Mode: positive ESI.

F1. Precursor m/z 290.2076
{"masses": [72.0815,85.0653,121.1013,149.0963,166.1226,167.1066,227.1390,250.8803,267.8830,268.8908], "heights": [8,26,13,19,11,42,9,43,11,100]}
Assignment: By mass alone: 121.1013 C9H13+, 85.0653 C5H9O+. No formula scored well. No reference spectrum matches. RT 0.5 min.

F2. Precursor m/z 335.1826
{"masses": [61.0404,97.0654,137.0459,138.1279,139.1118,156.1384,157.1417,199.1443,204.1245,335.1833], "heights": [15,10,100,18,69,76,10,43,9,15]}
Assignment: Ion formula probably C17H28NaO5+. This ion alone may not settle the call. RT 2.7 min.

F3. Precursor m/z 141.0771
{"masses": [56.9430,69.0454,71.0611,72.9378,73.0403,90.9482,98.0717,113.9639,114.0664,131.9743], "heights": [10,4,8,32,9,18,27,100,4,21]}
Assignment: Ion formula probably C5H9N4O+. Some main peaks are unassigned, so the spectrum may be mixed. RT 2.0 min.

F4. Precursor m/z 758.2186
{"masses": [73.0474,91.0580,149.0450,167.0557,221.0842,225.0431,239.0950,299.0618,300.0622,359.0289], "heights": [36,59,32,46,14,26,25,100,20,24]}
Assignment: Likely siloxane background ion. Confidence 0.95. RT 8.0 min.

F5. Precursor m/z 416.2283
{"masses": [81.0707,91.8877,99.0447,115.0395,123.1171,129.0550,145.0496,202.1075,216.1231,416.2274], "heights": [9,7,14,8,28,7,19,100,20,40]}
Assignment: Ion C20H34NO8+, likely [M+H]+ of C20H33NO8; structure open. Confidence 0.90. RT 2.5 min.
Fragment ions: 416.2274 precursor; 216.1231 C10H18NO4+; 202.1075 C9H16NO4+; 145.0496 C6H9O4+; 129.0550 C6H9O3+; 123.1171 C9H15+; 115.0395 C5H7O3+; 99.0447 C5H7O2+; 81.0707 C6H9+

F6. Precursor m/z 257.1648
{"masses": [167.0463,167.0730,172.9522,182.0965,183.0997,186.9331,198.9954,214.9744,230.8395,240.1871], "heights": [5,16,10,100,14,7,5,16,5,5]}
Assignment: Ranked ion formulas (unconfirmed): C16H21N2O+ 0.23. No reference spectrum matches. RT 1.3 min.

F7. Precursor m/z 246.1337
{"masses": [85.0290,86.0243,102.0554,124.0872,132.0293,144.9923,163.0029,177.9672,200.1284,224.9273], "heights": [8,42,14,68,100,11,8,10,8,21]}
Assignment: Ion C11H20NO5+, likely [M+H]+ of C11H19NO5; structure open. Class: Carboxylic acids and derivatives. This scan alone may not settle the call. Confidence 0.80. RT 1.9 min.
Fragment ions: 200.1284 C10H18NO3+ (loss of CH2O2); 132.0293 C4H6NO4+; 102.0554 C4H8NO2+; 86.0243 C3H4NO2+; 85.0290 C4H5O2+
Candidates for C11H19NO5 [M+H]+, with the chance of each: CCCCCC(=O)CC(NCC(=O)O)C(=O)O (in silico): 11%; none of these: 89%

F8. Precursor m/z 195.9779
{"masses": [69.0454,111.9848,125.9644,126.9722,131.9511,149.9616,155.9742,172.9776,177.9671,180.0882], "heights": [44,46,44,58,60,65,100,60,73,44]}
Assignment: Likely inorganic or metal-containing ion. Confidence 0.80. RT 8.9 min.

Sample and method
Organism listed for the study: Homo sapiens
MS platform: Q Exactive
Study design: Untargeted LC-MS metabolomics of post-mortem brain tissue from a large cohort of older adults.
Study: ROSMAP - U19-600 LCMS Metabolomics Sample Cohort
